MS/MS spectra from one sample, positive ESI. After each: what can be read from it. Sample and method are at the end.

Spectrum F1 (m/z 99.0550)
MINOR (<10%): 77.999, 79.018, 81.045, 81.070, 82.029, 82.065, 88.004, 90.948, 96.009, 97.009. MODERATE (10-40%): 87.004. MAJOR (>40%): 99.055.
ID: C4H7N2O+; most likely C4H6N2O as [M+H]+. No structure assigned. RT = 181 s

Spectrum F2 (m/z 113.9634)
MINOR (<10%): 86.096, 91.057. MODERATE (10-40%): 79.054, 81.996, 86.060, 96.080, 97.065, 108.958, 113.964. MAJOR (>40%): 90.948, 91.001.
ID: No confident match or formula. RT = 189 s

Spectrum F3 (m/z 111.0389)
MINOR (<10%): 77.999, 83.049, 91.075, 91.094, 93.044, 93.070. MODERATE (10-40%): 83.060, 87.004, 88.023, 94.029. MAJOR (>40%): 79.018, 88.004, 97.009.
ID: No annotation. RT = 190 s

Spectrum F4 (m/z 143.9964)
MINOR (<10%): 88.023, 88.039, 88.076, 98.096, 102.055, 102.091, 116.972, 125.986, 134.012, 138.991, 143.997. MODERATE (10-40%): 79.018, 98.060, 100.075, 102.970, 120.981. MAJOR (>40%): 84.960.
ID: Reads as calcium adduct ion (CaC3H6NO3+). RT = 192 s

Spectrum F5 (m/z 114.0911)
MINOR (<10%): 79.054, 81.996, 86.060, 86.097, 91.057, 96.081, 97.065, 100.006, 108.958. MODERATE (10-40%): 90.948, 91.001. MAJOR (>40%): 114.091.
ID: Composition C6H12NO+; not identified further. RT = 196 s

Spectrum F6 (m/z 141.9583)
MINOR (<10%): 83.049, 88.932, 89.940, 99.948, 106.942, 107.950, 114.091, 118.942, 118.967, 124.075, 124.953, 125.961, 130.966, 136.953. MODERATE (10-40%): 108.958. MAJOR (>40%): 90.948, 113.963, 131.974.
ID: Likely inorganic or metal-containing ion. RT = 198 s

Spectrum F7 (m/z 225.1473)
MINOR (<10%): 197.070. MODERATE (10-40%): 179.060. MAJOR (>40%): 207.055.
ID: Composition C13H21O3+; not identified further. A better scan would help confirm this. RT = 199 s

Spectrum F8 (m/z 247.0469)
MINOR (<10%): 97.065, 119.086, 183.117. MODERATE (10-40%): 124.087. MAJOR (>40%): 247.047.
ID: Composition C13H8N2NaO2+; not identified further. Another ion of the same compound would help confirm this. RT = 201 s

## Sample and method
Organism or sample type: Homo sapiens
Mass spectrometer: Q Exactive
Material: tooth powder
Clinical group: no disease reported
Extract: methanol-water (1:1)
Method: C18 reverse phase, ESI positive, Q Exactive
Project: phase2 1000 teeth
